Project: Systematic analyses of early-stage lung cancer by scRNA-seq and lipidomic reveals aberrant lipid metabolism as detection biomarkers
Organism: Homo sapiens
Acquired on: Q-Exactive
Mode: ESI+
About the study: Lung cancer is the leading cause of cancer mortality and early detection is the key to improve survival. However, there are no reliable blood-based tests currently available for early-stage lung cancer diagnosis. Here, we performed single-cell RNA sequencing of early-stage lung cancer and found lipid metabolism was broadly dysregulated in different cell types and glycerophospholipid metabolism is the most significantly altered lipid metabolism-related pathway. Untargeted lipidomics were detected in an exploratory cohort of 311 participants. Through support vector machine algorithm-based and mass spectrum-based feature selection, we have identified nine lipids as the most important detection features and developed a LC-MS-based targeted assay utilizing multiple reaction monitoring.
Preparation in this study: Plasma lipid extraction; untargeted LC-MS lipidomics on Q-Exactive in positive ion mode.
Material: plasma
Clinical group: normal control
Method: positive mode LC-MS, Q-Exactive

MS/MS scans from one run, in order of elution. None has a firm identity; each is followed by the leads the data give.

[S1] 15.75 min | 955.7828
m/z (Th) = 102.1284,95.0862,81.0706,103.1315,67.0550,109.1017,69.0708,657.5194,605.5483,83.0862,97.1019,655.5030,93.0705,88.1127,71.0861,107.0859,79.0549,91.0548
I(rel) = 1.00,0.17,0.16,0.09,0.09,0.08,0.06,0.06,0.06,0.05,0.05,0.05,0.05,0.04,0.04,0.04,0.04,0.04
Fragments with one fitting formula: 109.1017 C8H13+, 102.1284 C6H16N+, 97.1019 C7H13+, 95.0862 C7H11+, 83.0862 C6H11+, 81.0706 C6H9+, 69.0708 C5H9+, 67.0550 C5H7+.

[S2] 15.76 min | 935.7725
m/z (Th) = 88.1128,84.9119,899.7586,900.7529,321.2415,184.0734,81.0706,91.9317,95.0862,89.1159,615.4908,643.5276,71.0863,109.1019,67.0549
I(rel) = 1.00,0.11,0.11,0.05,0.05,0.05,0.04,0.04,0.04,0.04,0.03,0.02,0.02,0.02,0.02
Losses from the precursor: 2 H2O to 899.7586. Fragments with one fitting formula: 88.1128 C5H14N+.

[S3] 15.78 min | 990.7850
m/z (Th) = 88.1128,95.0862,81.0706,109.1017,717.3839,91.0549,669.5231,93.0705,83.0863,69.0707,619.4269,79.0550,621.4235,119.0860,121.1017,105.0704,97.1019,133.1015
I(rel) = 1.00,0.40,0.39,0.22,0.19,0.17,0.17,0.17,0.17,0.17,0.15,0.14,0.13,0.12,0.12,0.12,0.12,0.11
Fragments with one fitting formula: 109.1017 C8H13+, 95.0862 C7H11+, 93.0705 C7H9+, 91.0549 C7H7+, 88.1128 C5H14N+, 83.0863 C6H11+, 81.0706 C6H9+, 69.0707 C5H9+.

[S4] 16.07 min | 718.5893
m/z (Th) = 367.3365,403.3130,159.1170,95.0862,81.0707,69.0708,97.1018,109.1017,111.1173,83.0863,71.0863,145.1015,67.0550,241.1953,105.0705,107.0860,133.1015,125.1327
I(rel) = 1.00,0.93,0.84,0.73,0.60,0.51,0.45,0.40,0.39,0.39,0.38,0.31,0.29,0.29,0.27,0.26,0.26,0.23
Fragments with one fitting formula: 159.1170 C12H15+, 111.1173 C8H15+, 109.1017 C8H13+, 97.1018 C7H13+, 95.0862 C7H11+, 83.0863 C6H11+, 81.0707 C6H9+, 69.0708 C5H9+. Candidate ion formulas, none certain: C44H81NO4P+, score 0.15.

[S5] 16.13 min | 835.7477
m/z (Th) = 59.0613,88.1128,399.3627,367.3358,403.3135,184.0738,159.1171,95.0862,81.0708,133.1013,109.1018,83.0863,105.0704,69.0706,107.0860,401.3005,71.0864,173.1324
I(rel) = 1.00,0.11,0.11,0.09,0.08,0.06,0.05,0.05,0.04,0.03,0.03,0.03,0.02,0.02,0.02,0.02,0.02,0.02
Fragments with one fitting formula: 159.1171 C12H15+, 88.1128 C5H14N+, 59.0613 C2H7N2+.

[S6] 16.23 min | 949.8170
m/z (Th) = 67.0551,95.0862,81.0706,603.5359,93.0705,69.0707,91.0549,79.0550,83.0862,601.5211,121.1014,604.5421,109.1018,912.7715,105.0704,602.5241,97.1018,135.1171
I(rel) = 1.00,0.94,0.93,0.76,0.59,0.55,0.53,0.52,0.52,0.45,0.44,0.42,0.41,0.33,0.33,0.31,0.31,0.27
Fragments with one fitting formula: 95.0862 C7H11+, 93.0705 C7H9+, 91.0549 C7H7+, 83.0862 C6H11+, 81.0706 C6H9+, 79.0550 C6H7+, 69.0707 C5H9+, 67.0551 C5H7+. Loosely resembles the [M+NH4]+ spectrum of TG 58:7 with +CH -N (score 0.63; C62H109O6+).

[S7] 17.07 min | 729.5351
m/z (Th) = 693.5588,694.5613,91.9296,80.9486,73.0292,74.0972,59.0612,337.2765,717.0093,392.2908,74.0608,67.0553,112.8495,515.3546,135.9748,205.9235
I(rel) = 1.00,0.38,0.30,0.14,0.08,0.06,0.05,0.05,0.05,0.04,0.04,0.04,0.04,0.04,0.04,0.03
Losses from the precursor: HCl to 693.5588. Ion C44H79ClKO3+, likely [M+K]+ of C44H79ClO3; structure open. Another ion of the same compound would help confirm this. Confidence 0.73.

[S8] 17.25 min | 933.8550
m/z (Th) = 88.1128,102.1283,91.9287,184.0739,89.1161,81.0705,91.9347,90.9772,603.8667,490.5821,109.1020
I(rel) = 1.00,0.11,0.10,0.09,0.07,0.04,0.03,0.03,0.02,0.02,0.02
Tentative composition C58H113N2O6+. Another ion of the same compound would help confirm this. Confidence 0.87.
